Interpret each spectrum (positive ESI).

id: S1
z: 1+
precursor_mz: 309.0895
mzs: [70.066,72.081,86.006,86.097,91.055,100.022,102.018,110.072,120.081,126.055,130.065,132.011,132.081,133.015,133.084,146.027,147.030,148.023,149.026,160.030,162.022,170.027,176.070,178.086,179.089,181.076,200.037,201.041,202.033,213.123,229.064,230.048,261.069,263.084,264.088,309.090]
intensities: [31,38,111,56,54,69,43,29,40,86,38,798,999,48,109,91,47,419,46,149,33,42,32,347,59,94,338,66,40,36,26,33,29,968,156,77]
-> Best ion formula, uncertain: C14H17N2O4S+. This ion alone may not settle the call. RT 390 s. CE 30.
Assigned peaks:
  309.090 = C14H17N2O4S+ precursor
  263.084 = C13H15N2O2S+ (CH2O2 lost)
  202.033 = C11H8NOS+ (C3H9NO3 lost)
  200.037 = C8H10NO3S+ (C6H7NO lost)
  181.076 = C12H9N2+ (C2H8O4S lost)
  178.086 = C10H12NO2+ (C4H5NO2S lost)
  170.027 = C7H8NO2S+ (C7H9NO2 lost)
  148.023 = C8H6NS+ (C6H11NO4 lost)
  146.027 = C5H8NO2S+ (C9H9NO2 lost)
  132.081 = C9H10N+ (C5H7NO4S lost)
  132.011 = C4H6NO2S+ (C10H11NO2 lost)
  126.055 = C6H8NO2+ (C8H9NO2S lost)
  120.081 = C8H10N+ (C6H7NO4S lost)
  100.022 = C4H6NS+
  91.055 = C7H7+
  86.097 = C5H12N+
  86.006 = C3H4NS+

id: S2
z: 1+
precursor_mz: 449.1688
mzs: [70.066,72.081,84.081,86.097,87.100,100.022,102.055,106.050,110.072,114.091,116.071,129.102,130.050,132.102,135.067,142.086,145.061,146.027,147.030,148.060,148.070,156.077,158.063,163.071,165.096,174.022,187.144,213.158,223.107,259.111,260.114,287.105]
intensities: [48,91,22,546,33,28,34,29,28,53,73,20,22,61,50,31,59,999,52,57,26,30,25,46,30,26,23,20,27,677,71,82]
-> Small ions: 145.061 C5H9N2O3+, 135.067 C6H7N4+, 132.102 C6H14NO2+, 116.071 C5H10NO2+, 114.091 C6H12NO+, 86.097 C5H12N+, 72.081 C4H10N+. Often a marker: 86.097 (leucine or isoleucine immonium); isomers are possible. Formula: undetermined. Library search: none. RT 391 s. CE 30.

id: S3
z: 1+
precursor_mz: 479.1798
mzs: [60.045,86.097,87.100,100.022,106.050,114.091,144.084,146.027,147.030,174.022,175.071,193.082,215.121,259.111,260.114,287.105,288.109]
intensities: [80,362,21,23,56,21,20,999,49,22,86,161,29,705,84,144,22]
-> Small ions: 106.050 C3H8NO3+, 86.097 C5H12N+. Often a marker: 86.097 (leucine or isoleucine immonium); isomers are possible. Tentative formulas, best first: C18H31N4O9S+ 0.08. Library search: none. RT 393 s. CE 30.

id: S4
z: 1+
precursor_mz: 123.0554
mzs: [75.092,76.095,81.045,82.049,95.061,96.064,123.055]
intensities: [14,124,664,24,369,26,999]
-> Ion C6H7N2O+, likely [M+H]+ of C6H6N2O; structure open. RT 394 s. CE 30.
Assigned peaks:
  123.055 = C6H7N2O+ precursor
  95.061 = C5H7N2+ (CO lost)
  81.045 = C4H5N2+ (C2H2O lost)
Structure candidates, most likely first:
  0.30 2-Acetylpyrazine, CC(=O)c1cnccn1 as [M+H]+
  0.07 imidazole propionate, O=C(O)CCc1c[nH]cn1 as [M+H-H2O]+
  0.63 none of these

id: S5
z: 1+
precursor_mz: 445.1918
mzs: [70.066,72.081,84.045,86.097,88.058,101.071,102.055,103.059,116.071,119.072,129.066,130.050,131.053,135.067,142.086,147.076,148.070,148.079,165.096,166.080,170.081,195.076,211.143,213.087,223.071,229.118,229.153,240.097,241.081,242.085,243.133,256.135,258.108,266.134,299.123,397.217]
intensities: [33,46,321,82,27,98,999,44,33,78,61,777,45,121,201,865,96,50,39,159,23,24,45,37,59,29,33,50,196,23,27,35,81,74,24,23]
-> Likely magnesium adduct ion: MgC16H36NO9Cl+. RT 395 s. CE 30.

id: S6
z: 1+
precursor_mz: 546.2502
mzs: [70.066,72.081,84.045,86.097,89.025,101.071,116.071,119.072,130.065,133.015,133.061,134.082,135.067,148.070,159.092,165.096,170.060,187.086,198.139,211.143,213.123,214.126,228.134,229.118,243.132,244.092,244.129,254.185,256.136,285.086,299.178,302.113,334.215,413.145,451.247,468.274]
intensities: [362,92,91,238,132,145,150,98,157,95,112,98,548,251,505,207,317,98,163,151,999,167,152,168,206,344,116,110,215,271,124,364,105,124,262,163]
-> Small ions: 159.092 C10H11N2+, 135.067 C6H7N4+, 130.065 C9H8N+, 116.071 C5H10NO2+, 101.071 C4H9N2O+, 86.097 C5H12N+, 84.045 C4H6NO+, 72.081 C4H10N+, 70.066 C4H8N+. Often a marker: 159.092 (tryptophan immonium), 130.065 (indole methylene), 86.097 (leucine or isoleucine immonium); isomers are possible. Formula: undetermined. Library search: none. RT 396 s. CE 30.

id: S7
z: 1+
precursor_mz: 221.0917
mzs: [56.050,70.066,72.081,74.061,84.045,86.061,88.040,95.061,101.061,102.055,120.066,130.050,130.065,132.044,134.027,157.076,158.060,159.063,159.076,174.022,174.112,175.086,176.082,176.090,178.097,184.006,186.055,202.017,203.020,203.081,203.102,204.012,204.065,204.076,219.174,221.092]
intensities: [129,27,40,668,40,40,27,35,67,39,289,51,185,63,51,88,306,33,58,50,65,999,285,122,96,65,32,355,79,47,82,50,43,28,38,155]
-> Ion C11H13N2O3+, likely [M+H]+ of C11H12N2O3; structure open. RT 396 s. CE 30.
Assigned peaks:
  221.092 = C11H13N2O3+ precursor
  204.065 = C11H10NO3+ (NH3 lost)
  203.081 = C11H11N2O2+ (H2O lost)
  175.086 = C10H11N2O+ (CH2O2 lost)
  158.060 = C10H8NO+ (CH5NO2 lost)
  157.076 = C10H9N2+ (CH2O2 + H2O lost)
  132.044 = C8H6NO+ (C3H7NO2 lost)
  130.065 = C9H8N+ (C2H5NO3 lost)
  130.050 = C5H8NO3+ (C6H5N lost)
  74.061 = C3H8NO+ (C8H5NO2 lost)
  56.050 = C3H6N+ (C8H7NO3 lost)
Structure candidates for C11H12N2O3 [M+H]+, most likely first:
  0.29 Oxindolylalanine, NC(CC1C(=O)Nc2ccccc21)C(=O)O
  0.71 none of these

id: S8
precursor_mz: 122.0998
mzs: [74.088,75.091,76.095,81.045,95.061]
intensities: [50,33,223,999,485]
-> Precursor loses CH2O2 to 76.095. Formula: undetermined. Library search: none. RT 396 s. CE 30.

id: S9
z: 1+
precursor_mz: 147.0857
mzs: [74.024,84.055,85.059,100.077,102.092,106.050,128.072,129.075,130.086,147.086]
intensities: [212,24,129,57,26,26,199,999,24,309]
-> Precursor loses H2O to 129.075. Formula: undetermined. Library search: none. RT 400 s. CE 30.

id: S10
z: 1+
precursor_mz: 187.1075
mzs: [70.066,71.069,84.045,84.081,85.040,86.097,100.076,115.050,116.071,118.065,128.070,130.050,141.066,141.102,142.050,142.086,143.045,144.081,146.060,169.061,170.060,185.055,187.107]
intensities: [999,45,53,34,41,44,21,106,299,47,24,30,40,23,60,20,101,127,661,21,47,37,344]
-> Tentatively H-pro-ala-oh, CC(NC(=O)C1CCCN1)C(=O)O or a related isomer (C8H14N2O3, [M+H]+). RT 400 s. CE 30.
Assigned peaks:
  187.107 = C8H15N2O3+ precursor
  143.045 = C5H7N2O3+ (C3H8 lost)
  142.050 = C6H8NO3+ (C2H7N lost)
  116.071 = C5H10NO2+ (C3H5NO lost)
  115.050 = C4H7N2O2+ (C4H8O lost)
  86.097 = C5H12N+ (C3H3NO3 lost)
  85.040 = C3H5N2O+ (C5H10O2 lost)
  84.045 = C4H6NO+ (C4H9NO2 lost)
  70.066 = C4H8N+ (C4H7NO3 lost)
Structure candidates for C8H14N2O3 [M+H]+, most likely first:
  0.58 H-pro-ala-oh, CC(NC(=O)C1CCCN1)C(=O)O
  0.42 none of these

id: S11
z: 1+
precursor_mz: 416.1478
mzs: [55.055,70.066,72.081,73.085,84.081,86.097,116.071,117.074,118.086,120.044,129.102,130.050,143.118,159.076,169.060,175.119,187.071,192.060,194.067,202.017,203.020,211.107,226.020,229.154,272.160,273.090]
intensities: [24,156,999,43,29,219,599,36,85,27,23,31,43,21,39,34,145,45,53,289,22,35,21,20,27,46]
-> Small ions: 118.086 C5H12NO2+, 116.071 C5H10NO2+, 86.097 C5H12N+, 72.081 C4H10N+, 70.066 C4H8N+. Often a marker: 86.097 (leucine or isoleucine immonium), 70.066 (proline immonium); isomers are possible. Tentative formulas, best first: C17H26N3O7S+ 0.43. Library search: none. RT 401 s. CE 30.

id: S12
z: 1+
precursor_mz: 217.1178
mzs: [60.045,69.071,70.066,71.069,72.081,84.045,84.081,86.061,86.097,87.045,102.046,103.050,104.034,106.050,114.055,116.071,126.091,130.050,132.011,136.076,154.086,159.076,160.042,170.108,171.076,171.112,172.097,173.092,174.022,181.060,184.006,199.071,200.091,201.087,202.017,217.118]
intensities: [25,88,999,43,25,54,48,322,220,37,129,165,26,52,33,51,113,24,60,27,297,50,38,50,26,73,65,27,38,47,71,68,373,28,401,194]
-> Ion C9H17N2O4+, likely [M+H]+ of C9H16N2O4; structure open. RT 404 s. CE 30.
Assigned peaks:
  217.118 = C9H17N2O4+ precursor
  200.091 = C9H14NO4+ (NH3 lost)
  172.097 = C8H14NO3+ (CH3NO lost)
  159.076 = C6H11N2O3+ (C3H6O lost)
  154.086 = C8H12NO2+ (CH5NO2 lost)
  126.091 = C7H12NO+ (C2H5NO3 lost)
  116.071 = C5H10NO2+ (C4H7NO2 lost)
  106.050 = C3H8NO3+ (C6H9NO lost)
  103.050 = C3H7N2O2+ (C6H10O2 lost)
  102.046 = C8H6+•
  86.097 = C5H12N+ (C4H5NO4 lost)
  86.061 = C4H8NO+ (C5H9NO3 lost)
  84.081 = C5H10N+ (C4H7NO4 lost)
  84.045 = C4H6NO+ (C5H11NO3 lost)
  70.066 = C4H8N+ (C5H9NO4 lost)
  69.071 = C5H9+ (C4H8N2O4 lost)

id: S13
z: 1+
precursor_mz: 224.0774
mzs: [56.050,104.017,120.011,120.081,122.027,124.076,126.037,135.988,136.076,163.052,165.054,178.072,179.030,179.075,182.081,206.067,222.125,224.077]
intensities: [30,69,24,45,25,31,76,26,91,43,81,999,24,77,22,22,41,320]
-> Best ion formula, uncertain: C8H10N5O3+. A better scan would help confirm this. RT 404 s. CE 30.
Assigned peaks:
  224.077 = C8H10N5O3+ precursor
  178.072 = C7H8N5O+ (CH2O2 lost)

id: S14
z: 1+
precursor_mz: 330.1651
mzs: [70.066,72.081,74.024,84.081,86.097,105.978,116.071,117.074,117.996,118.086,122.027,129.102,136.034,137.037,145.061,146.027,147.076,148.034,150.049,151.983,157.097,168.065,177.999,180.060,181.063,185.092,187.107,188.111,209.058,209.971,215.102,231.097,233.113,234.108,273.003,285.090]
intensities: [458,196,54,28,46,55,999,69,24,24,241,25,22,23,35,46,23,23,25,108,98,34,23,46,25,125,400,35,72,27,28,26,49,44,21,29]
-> Tentatively Asp-Val-Pro, CC(C)C(NC(=O)C(N)CC(=O)O)C(=O)N1CCCC1C(=O)O or a related isomer (C14H23N3O6, [M+H]+). A better scan would help confirm this. RT 407 s. CE 30.
Assigned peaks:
  234.108 = C8H16N3O5+ (C6H8O lost)
  233.113 = C9H17N2O5+ (C5H7NO lost)
  187.107 = C8H15N2O3+ (C6H9NO3 lost)
  185.092 = C8H13N2O3+ (C6H11NO3 lost)
  157.097 = C7H13N2O2+ (C7H11NO4 lost)
  116.071 = C5H10NO2+
  86.097 = C5H12N+
  74.024 = C2H4NO2+
  72.081 = C4H10N+
  70.066 = C4H8N+
Structure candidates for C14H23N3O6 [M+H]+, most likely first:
  0.62 Asp-Val-Pro, CC(C)C(NC(=O)C(N)CC(=O)O)C(=O)N1CCCC1C(=O)O
  0.38 none of these

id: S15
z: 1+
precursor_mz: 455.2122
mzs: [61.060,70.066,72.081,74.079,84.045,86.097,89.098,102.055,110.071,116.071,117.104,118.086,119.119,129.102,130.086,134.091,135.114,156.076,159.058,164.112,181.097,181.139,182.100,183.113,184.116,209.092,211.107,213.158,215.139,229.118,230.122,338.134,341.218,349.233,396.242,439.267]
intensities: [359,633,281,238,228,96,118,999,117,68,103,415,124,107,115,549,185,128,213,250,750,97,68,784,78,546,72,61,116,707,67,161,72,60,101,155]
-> Ion C20H31N4O8+, likely [M+H]+ of C20H30N4O8; structure open. RT 407 s. CE 30.
Assigned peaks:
  341.218 = C16H29N4O4+ (C4H2O4 lost)
  338.134 = C15H20N3O6+ (C5H11NO2 lost)
  229.118 = C10H17N2O4+
  215.139 = C10H19N2O3+
  211.107 = C10H15N2O3+
  209.092 = C10H13N2O3+
  183.113 = C9H15N2O2+
  181.097 = C9H13N2O2+
  156.076 = C6H10N3O2+
  130.086 = C6H12NO2+
  129.102 = C6H13N2O+
  118.086 = C5H12NO2+
  116.071 = C5H10NO2+
  110.071 = C5H8N3+
  102.055 = C4H8NO2+
  86.097 = C5H12N+
  84.045 = C4H6NO+
  72.081 = C4H10N+
  70.066 = C4H8N+
Structure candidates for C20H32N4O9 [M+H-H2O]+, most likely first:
  0.10 CC(C)C(NC(=O)C(CCC(=O)O)NC(=O)C1CCCN1C(=O)C(N)CCC(=O)O)C(=O)O (in silico)
  0.90 none of these

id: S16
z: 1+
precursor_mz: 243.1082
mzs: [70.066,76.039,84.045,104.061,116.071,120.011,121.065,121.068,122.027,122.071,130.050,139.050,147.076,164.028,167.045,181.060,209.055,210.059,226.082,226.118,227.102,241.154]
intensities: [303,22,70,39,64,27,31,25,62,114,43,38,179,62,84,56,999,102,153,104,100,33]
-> The ion is C9H15N4O4+. This ion alone may not settle the call. Much of the strong signal is not assigned to this ion. RT 409 s. CE 30.

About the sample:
Species: Mus musculus gut microbiota
Instrument: Thermo Q Exactive Orbitrap
Study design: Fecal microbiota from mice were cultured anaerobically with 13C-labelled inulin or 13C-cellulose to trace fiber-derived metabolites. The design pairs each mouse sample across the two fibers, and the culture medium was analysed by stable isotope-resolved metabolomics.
Method: HILIC positive mode
Treatment: 13C-inulin
Dose: 4 g/L
Time: 24 h
Material: culture medium of fecal microbiota
Study: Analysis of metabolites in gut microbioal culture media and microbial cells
